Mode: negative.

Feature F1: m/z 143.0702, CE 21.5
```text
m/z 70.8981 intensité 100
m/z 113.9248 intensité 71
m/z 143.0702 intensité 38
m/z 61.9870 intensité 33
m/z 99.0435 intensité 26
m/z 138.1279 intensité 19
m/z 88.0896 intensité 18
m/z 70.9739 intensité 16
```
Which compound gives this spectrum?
Likely inorganic or metal-containing ion. This scan alone may not settle the call. The spectrum may be mixed. Elutes at 1691 s.

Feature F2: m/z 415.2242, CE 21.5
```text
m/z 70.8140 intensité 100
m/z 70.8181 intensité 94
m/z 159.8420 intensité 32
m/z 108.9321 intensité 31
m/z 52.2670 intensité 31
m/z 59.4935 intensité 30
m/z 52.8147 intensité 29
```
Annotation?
Tentative composition C23H31N2O5-. Another ion of the same compound would help confirm this. Some main peaks are unassigned, so the spectrum may be mixed. Elutes at 1694 s.

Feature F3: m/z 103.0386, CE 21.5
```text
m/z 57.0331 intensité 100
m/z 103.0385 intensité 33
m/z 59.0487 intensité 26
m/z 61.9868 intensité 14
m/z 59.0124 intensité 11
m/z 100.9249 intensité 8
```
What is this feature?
Mass differences fit CO2 to 59.0487, CH2O2 to 57.0331. Elutes at 1684 s.

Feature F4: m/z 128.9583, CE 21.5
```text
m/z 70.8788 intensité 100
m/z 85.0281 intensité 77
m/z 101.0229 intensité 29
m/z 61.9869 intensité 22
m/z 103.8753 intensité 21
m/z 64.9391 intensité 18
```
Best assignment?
Likely inorganic or metal-containing ion. This scan alone may not settle the call. The spectrum may be mixed. Elutes at 1686 s.

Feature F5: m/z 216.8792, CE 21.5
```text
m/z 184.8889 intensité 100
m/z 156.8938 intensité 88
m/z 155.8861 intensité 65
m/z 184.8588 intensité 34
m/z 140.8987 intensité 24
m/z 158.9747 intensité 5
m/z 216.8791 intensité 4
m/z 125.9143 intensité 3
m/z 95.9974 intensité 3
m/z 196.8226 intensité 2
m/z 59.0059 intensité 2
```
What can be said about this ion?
Likely inorganic or metal-containing ion. Elutes at 1687 s.

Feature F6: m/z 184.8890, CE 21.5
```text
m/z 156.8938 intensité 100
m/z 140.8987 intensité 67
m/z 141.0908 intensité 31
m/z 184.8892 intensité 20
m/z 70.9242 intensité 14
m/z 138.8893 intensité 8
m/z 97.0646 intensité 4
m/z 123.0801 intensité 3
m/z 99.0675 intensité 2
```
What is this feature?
Mass differences fit CO to 156.8938, CO2 to 140.8987. The spectrum may be mixed. Elutes at 1686 s.

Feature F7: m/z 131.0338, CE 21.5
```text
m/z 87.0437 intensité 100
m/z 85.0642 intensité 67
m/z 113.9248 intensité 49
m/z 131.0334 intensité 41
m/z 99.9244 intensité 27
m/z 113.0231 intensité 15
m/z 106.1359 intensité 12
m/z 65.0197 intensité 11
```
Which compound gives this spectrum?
Mass differences fit H2O to 113.0231, CO2 to 87.0437. Elutes at 1694 s.

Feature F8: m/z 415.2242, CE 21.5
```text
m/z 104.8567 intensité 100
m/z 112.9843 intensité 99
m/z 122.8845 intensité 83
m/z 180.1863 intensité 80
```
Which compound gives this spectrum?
Tentative composition C23H31N2O5-. Another ion of the same compound would help confirm this. Some main peaks are unassigned, so the spectrum may be mixed. Elutes at 1682 s.

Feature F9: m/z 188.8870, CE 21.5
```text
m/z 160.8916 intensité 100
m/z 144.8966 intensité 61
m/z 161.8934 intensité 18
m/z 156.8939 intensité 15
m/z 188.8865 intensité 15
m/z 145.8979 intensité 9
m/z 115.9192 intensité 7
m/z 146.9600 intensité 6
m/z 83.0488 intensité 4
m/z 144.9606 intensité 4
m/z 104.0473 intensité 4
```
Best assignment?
Likely inorganic or metal-containing ion. Elutes at 1683 s.

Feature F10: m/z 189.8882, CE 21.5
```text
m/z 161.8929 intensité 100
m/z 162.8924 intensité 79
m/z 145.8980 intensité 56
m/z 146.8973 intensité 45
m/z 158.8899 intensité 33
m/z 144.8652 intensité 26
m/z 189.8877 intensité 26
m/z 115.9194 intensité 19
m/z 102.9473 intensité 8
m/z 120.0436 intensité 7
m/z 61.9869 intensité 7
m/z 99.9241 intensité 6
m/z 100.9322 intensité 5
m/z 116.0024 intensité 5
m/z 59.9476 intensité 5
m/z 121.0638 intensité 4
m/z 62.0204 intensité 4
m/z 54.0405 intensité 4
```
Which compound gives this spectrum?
Likely inorganic or metal-containing ion. Elutes at 1681 s.

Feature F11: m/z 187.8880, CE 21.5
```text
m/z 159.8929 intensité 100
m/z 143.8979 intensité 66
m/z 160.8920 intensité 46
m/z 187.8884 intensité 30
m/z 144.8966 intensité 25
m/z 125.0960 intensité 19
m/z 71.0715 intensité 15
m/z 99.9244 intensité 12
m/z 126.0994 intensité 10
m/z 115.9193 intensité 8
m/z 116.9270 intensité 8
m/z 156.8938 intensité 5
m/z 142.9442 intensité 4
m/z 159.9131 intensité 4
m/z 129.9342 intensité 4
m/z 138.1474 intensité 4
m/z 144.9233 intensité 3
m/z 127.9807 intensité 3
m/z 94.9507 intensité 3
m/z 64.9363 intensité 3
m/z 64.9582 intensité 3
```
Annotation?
Likely inorganic or metal-containing ion. Elutes at 1683 s.

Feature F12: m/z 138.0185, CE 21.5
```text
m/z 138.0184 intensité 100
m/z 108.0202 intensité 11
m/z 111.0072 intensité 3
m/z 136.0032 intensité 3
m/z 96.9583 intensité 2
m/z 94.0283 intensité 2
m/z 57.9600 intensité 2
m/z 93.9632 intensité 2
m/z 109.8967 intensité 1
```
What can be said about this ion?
Likely inorganic or metal-containing ion. This scan alone may not settle the call. Elutes at 1684 s.

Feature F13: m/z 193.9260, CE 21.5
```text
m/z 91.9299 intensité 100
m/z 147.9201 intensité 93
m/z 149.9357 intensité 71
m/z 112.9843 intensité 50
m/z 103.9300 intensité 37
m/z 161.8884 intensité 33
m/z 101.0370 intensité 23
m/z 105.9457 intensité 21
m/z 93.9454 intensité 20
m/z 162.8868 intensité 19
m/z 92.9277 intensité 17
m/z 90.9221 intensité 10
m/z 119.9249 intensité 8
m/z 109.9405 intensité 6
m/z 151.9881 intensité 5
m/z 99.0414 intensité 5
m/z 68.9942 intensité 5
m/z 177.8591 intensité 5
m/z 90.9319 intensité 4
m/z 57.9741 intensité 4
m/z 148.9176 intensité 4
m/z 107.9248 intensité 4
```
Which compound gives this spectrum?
Likely inorganic or metal-containing ion. Elutes at 1684 s.

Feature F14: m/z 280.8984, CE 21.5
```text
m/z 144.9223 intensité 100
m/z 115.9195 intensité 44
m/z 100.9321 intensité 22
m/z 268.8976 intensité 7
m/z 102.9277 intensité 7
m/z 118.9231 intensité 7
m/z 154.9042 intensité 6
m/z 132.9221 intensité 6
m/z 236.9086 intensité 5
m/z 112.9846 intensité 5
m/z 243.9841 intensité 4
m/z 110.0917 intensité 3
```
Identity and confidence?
Likely inorganic or metal-containing ion. Elutes at 1686 s.

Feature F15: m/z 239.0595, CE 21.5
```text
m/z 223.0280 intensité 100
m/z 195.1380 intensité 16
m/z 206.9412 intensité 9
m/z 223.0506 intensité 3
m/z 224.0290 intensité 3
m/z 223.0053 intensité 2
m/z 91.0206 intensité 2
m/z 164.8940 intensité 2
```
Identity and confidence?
Candidate ion formulas, none certain: C8H15O6S- (29% of fragment height). Elutes at 1686 s.

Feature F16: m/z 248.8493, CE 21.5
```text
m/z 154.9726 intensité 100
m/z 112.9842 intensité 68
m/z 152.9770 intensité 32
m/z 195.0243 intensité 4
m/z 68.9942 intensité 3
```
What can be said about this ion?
Likely inorganic or metal-containing ion. The spectrum may be mixed. Elutes at 1681 s.

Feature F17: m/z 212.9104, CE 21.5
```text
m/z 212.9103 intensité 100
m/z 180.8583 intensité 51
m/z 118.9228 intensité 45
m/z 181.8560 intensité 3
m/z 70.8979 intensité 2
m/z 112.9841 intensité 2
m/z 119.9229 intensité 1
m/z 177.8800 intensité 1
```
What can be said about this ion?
Likely inorganic or metal-containing ion. Elutes at 1690 s.

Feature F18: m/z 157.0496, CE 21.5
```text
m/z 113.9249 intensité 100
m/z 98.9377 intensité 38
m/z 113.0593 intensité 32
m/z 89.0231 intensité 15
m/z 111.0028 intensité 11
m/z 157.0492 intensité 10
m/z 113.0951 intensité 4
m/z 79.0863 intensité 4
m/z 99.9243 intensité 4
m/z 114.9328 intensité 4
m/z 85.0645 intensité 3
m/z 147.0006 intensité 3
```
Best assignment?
Likely inorganic or metal-containing ion. This scan alone may not settle the call. The spectrum may be mixed. Elutes at 1685 s.

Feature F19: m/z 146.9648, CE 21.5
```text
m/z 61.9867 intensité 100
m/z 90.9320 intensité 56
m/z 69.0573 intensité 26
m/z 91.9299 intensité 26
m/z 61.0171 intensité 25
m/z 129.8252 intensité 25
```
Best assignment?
Likely inorganic or metal-containing ion. The spectrum may be mixed. Elutes at 1690 s.

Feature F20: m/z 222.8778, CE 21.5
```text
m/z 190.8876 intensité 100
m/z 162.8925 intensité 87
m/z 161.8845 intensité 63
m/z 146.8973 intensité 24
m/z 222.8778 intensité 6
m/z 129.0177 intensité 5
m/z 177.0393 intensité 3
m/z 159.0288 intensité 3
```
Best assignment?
Likely inorganic or metal-containing ion. Elutes at 1685 s.

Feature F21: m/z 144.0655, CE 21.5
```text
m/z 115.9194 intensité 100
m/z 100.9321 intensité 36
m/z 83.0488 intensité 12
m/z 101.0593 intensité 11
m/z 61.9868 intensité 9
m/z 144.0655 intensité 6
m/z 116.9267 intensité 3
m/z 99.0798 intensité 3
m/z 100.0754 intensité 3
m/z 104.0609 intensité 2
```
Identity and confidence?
Likely inorganic or metal-containing ion. Elutes at 1685 s.

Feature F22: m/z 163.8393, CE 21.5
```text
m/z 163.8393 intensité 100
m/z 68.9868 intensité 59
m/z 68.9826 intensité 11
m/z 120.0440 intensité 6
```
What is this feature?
Likely inorganic or metal-containing ion. This scan alone may not settle the call. Elutes at 1684 s.

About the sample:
Organism: Solanum lycopersicum
Mass spectrometer: Thermo Q Exactive Plus Orbitrap
Treatment: hypoxia (48 h waterlogging)
Method: C30 reversed phase, negative mode
Strain: Moneymaker
Material: roots
Extract: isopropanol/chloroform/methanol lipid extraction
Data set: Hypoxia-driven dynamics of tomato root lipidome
